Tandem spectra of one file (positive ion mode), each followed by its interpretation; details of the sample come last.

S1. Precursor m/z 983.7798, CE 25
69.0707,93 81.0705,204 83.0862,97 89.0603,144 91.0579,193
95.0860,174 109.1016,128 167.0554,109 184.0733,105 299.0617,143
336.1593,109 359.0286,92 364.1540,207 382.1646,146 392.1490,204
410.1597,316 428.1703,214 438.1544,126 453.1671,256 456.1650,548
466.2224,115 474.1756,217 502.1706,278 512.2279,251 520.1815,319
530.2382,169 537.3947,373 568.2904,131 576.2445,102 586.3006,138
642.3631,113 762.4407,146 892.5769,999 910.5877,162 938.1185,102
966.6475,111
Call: Low-mass fragments fit 109.1016 C8H13+, 95.0860 C7H11+, 89.0603 C4H9O2+, 83.0862 C6H11+, 81.0705 C6H9+, 69.0707 C5H9+.

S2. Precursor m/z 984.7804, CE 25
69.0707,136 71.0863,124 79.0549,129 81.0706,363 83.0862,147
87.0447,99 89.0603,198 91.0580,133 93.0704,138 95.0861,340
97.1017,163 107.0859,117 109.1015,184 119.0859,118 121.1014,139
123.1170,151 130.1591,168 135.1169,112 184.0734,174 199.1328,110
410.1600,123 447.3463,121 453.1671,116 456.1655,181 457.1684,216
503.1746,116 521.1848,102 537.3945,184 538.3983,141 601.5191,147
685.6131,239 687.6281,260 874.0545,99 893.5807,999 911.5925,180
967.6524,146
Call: Low-mass fragments fit 109.1015 C8H13+, 107.0859 C8H11+, 97.1017 C7H13+, 95.0861 C7H11+, 93.0704 C7H9+, 89.0603 C4H9O2+, 87.0447 C4H7O2+, 83.0862 C6H11+, 81.0706 C6H9+, 79.0549 C6H7+, 71.0863 C5H11+, 69.0707 C5H9+. Often a marker: 89.0603 (polyethylene glycol unit); isomers are possible.

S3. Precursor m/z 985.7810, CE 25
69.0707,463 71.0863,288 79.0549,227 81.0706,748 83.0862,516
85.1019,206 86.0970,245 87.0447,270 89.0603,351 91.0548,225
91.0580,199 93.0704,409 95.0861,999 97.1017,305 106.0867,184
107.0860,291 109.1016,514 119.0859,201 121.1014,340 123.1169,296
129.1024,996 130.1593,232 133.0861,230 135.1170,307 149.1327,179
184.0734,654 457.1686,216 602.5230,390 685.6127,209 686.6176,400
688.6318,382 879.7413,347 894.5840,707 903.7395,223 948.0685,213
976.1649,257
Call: Low-mass fragments fit 109.1016 C8H13+, 107.0860 C8H11+, 106.0867 C4H12NO2+, 97.1017 C7H13+, 95.0861 C7H11+, 93.0704 C7H9+, 91.0548 C7H7+, 89.0603 C4H9O2+, 87.0447 C4H7O2+, 86.0970 C5H12N+, 85.1019 C6H13+, 83.0862 C6H11+, 81.0706 C6H9+, 79.0549 C6H7+, 71.0863 C5H11+, 69.0707 C5H9+. Often a marker: 91.0548 (benzyl or tropylium), 89.0603 (polyethylene glycol unit); isomers are possible.

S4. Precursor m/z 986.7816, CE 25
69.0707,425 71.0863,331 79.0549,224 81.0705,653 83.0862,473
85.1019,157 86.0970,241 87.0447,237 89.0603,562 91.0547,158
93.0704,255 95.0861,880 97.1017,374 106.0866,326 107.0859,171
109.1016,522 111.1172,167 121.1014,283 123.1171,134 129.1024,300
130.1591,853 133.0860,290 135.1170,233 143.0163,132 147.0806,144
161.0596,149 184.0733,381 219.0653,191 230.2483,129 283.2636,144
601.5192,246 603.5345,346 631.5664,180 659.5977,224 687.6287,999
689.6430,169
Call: Low-mass fragments fit 111.1172 C8H15+, 109.1016 C8H13+, 107.0859 C8H11+, 106.0866 C4H12NO2+, 97.1017 C7H13+, 95.0861 C7H11+, 93.0704 C7H9+, 91.0547 C7H7+, 89.0603 C4H9O2+, 87.0447 C4H7O2+, 86.0970 C5H12N+, 85.1019 C6H13+, 83.0862 C6H11+, 81.0705 C6H9+, 79.0549 C6H7+, 71.0863 C5H11+, 69.0707 C5H9+. Often a marker: 91.0547 (benzyl or tropylium), 89.0603 (polyethylene glycol unit); isomers are possible.

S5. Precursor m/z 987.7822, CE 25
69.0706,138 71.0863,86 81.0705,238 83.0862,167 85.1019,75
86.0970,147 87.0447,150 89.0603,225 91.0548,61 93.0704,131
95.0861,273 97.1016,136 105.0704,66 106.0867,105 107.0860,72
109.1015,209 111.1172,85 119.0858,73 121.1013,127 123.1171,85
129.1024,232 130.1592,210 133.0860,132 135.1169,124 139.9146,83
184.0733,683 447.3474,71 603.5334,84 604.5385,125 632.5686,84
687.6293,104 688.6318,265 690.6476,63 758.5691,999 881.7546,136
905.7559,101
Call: Low-mass fragments fit 111.1172 C8H15+, 109.1015 C8H13+, 107.0860 C8H11+, 106.0867 C4H12NO2+, 105.0704 C8H9+, 97.1016 C7H13+, 95.0861 C7H11+, 93.0704 C7H9+, 91.0548 C7H7+, 89.0603 C4H9O2+, 87.0447 C4H7O2+, 86.0970 C5H12N+, 85.1019 C6H13+, 83.0862 C6H11+, 81.0705 C6H9+, 71.0863 C5H11+, 69.0706 C5H9+. Often a marker: 89.0603 (polyethylene glycol unit); isomers are possible.

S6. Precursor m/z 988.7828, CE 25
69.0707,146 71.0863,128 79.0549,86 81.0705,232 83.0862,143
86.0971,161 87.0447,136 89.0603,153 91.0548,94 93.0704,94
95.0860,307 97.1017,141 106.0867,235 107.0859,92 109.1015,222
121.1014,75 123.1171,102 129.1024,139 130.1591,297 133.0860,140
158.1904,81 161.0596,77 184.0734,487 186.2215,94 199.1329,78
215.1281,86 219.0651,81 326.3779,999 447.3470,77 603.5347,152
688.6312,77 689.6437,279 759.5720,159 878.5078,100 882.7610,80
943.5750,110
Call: Low-mass fragments fit 109.1015 C8H13+, 107.0859 C8H11+, 106.0867 C4H12NO2+, 97.1017 C7H13+, 95.0860 C7H11+, 93.0704 C7H9+, 91.0548 C7H7+, 89.0603 C4H9O2+, 87.0447 C4H7O2+, 86.0971 C5H12N+, 83.0862 C6H11+, 81.0705 C6H9+, 79.0549 C6H7+, 71.0863 C5H11+, 69.0707 C5H9+. Often a marker: 89.0603 (polyethylene glycol unit); isomers are possible.

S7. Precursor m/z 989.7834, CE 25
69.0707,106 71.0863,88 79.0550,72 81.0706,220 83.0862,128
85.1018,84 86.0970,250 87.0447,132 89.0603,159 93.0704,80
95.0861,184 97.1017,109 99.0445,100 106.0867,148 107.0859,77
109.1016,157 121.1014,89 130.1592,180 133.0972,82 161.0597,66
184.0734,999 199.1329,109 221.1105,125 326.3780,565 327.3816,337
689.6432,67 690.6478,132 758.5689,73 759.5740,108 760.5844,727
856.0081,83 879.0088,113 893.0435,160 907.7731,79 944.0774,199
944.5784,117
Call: Low-mass fragments fit 109.1016 C8H13+, 107.0859 C8H11+, 106.0867 C4H12NO2+, 99.0445 C5H7O2+, 97.1017 C7H13+, 95.0861 C7H11+, 93.0704 C7H9+, 89.0603 C4H9O2+, 87.0447 C4H7O2+, 86.0970 C5H12N+, 85.1018 C6H13+, 83.0862 C6H11+, 81.0706 C6H9+, 79.0550 C6H7+, 71.0863 C5H11+, 69.0707 C5H9+. Often a marker: 89.0603 (polyethylene glycol unit); isomers are possible.

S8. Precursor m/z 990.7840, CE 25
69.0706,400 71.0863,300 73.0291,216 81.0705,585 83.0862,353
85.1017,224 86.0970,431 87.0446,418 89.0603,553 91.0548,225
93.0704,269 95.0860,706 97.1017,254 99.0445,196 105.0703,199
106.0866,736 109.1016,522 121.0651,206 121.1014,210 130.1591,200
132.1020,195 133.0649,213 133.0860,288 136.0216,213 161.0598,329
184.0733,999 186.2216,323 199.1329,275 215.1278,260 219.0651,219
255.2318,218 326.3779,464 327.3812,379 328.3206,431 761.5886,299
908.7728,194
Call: Low-mass fragments fit 109.1016 C8H13+, 106.0866 C4H12NO2+, 105.0703 C8H9+, 99.0445 C5H7O2+, 97.1017 C7H13+, 95.0860 C7H11+, 93.0704 C7H9+, 91.0548 C7H7+, 89.0603 C4H9O2+, 87.0446 C4H7O2+, 86.0970 C5H12N+, 85.1017 C6H13+, 83.0862 C6H11+, 81.0705 C6H9+, 73.0291 C3H5O2+, 71.0863 C5H11+, 69.0706 C5H9+. Often a marker: 91.0548 (benzyl or tropylium), 89.0603 (polyethylene glycol unit); isomers are possible.

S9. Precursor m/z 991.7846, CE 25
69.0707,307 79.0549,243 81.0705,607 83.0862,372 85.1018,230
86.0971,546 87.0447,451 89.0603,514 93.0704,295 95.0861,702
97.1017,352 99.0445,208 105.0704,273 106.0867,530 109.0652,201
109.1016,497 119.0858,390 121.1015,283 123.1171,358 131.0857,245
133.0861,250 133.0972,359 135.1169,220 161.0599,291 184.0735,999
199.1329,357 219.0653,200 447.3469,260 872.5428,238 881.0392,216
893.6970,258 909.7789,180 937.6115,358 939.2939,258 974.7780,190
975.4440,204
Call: Low-mass fragments fit 109.1016 C8H13+, 109.0652 C7H9O+, 106.0867 C4H12NO2+, 105.0704 C8H9+, 99.0445 C5H7O2+, 97.1017 C7H13+, 95.0861 C7H11+, 93.0704 C7H9+, 89.0603 C4H9O2+, 87.0447 C4H7O2+, 86.0971 C5H12N+, 85.1018 C6H13+, 83.0862 C6H11+, 81.0705 C6H9+, 79.0549 C6H7+, 69.0707 C5H9+. Often a marker: 89.0603 (polyethylene glycol unit); isomers are possible.

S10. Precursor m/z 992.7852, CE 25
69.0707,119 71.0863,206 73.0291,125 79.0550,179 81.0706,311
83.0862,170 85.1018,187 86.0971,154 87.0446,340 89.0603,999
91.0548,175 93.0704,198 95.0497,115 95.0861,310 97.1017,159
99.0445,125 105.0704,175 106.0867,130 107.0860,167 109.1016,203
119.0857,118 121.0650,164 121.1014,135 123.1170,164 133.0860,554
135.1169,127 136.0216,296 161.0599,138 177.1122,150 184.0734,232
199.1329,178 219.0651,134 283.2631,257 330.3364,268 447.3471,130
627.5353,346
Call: Low-mass fragments fit 109.1016 C8H13+, 107.0860 C8H11+, 106.0867 C4H12NO2+, 105.0704 C8H9+, 99.0445 C5H7O2+, 97.1017 C7H13+, 95.0861 C7H11+, 95.0497 C6H7O+, 93.0704 C7H9+, 91.0548 C7H7+, 89.0603 C4H9O2+, 87.0446 C4H7O2+, 86.0971 C5H12N+, 85.1018 C6H13+, 83.0862 C6H11+, 81.0706 C6H9+, 79.0550 C6H7+, 73.0291 C3H5O2+, 71.0863 C5H11+, 69.0707 C5H9+. Often a marker: 91.0548 (benzyl or tropylium), 89.0603 (polyethylene glycol unit); isomers are possible.

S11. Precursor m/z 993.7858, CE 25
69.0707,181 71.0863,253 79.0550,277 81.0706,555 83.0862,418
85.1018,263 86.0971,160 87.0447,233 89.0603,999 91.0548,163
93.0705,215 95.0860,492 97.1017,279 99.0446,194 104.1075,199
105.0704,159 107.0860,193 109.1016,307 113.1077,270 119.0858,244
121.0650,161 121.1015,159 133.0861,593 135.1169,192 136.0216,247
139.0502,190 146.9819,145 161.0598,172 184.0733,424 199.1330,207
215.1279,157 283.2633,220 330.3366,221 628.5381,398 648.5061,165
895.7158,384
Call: Low-mass fragments fit 113.1077 C6H13N2+, 109.1016 C8H13+, 107.0860 C8H11+, 105.0704 C8H9+, 104.1075 C5H14NO+, 99.0446 C5H7O2+, 97.1017 C7H13+, 95.0860 C7H11+, 93.0705 C7H9+, 91.0548 C7H7+, 89.0603 C4H9O2+, 87.0447 C4H7O2+, 86.0971 C5H12N+, 85.1018 C6H13+, 83.0862 C6H11+, 81.0706 C6H9+, 79.0550 C6H7+, 71.0863 C5H11+, 69.0707 C5H9+. Often a marker: 104.1075 (choline), 91.0548 (benzyl or tropylium), 89.0603 (polyethylene glycol unit); isomers are possible.

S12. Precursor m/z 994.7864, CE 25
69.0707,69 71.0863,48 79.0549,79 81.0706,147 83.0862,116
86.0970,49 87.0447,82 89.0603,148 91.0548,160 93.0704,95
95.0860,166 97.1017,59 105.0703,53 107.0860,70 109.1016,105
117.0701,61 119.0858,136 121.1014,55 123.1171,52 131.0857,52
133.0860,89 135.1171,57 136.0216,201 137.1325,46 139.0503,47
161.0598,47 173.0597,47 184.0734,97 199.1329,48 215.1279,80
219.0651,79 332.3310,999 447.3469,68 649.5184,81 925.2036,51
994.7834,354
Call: Low-mass fragments fit 109.1016 C8H13+, 107.0860 C8H11+, 105.0703 C8H9+, 97.1017 C7H13+, 95.0860 C7H11+, 93.0704 C7H9+, 91.0548 C7H7+, 89.0603 C4H9O2+, 87.0447 C4H7O2+, 83.0862 C6H11+, 81.0706 C6H9+, 79.0549 C6H7+, 69.0707 C5H9+. Often a marker: 91.0548 (benzyl or tropylium); isomers are possible.

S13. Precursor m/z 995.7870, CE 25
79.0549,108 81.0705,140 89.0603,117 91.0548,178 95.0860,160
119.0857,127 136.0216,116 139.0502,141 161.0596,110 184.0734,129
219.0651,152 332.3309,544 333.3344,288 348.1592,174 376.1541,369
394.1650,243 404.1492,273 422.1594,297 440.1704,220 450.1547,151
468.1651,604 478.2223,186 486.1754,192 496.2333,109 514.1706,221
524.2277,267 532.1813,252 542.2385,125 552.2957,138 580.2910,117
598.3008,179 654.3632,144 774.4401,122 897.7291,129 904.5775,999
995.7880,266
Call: Low-mass fragments fit 95.0860 C7H11+, 91.0548 C7H7+, 89.0603 C4H9O2+, 81.0705 C6H9+, 79.0549 C6H7+. Often a marker: 91.0548 (benzyl or tropylium); isomers are possible.

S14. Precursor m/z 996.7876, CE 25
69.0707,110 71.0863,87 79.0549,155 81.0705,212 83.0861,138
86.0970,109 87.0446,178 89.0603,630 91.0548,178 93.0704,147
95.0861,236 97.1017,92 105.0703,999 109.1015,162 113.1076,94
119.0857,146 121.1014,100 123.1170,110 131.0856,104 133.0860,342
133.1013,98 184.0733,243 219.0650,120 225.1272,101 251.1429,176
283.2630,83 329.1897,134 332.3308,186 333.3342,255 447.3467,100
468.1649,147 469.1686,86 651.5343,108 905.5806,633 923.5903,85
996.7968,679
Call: Low-mass fragments fit 109.1015 C8H13+, 105.0703 C8H9+, 97.1017 C7H13+, 95.0861 C7H11+, 93.0704 C7H9+, 91.0548 C7H7+, 89.0603 C4H9O2+, 87.0446 C4H7O2+, 86.0970 C5H12N+, 83.0861 C6H11+, 81.0705 C6H9+, 79.0549 C6H7+, 71.0863 C5H11+, 69.0707 C5H9+. Often a marker: 91.0548 (benzyl or tropylium), 89.0603 (polyethylene glycol unit); isomers are possible.

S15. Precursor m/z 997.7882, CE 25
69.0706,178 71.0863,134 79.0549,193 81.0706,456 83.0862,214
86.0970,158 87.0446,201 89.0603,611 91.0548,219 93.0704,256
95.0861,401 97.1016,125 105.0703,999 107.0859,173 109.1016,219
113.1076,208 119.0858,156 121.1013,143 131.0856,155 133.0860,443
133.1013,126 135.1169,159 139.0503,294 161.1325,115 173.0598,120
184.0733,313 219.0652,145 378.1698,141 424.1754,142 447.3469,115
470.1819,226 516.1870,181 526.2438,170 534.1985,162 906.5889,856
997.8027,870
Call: Low-mass fragments fit 109.1016 C8H13+, 107.0859 C8H11+, 105.0703 C8H9+, 97.1016 C7H13+, 95.0861 C7H11+, 93.0704 C7H9+, 91.0548 C7H7+, 89.0603 C4H9O2+, 87.0446 C4H7O2+, 86.0970 C5H12N+, 83.0862 C6H11+, 81.0706 C6H9+, 79.0549 C6H7+, 71.0863 C5H11+, 69.0706 C5H9+. Often a marker: 91.0548 (benzyl or tropylium), 89.0603 (polyethylene glycol unit); isomers are possible.

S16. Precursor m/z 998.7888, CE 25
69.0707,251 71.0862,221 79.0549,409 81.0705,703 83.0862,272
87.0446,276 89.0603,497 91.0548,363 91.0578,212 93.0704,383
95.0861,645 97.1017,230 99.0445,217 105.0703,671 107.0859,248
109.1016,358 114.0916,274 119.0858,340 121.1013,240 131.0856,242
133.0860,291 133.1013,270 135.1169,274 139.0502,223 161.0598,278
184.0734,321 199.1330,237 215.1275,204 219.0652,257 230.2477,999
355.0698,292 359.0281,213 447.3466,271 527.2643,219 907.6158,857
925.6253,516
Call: Low-mass fragments fit 109.1016 C8H13+, 107.0859 C8H11+, 105.0703 C8H9+, 99.0445 C5H7O2+, 97.1017 C7H13+, 95.0861 C7H11+, 93.0704 C7H9+, 91.0548 C7H7+, 89.0603 C4H9O2+, 87.0446 C4H7O2+, 83.0862 C6H11+, 81.0705 C6H9+, 79.0549 C6H7+, 71.0862 C5H11+, 69.0707 C5H9+. Often a marker: 91.0548 (benzyl or tropylium), 89.0603 (polyethylene glycol unit); isomers are possible.

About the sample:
Organism or sample type: Mus musculus
Instrument: Thermo Q Exactive Plus Orbitrap
Material: liver
Time: 12 weeks
Treatment: vehicle (PBS)
Sample: chromatography: None (Direct infusion); sample source: Liver
Data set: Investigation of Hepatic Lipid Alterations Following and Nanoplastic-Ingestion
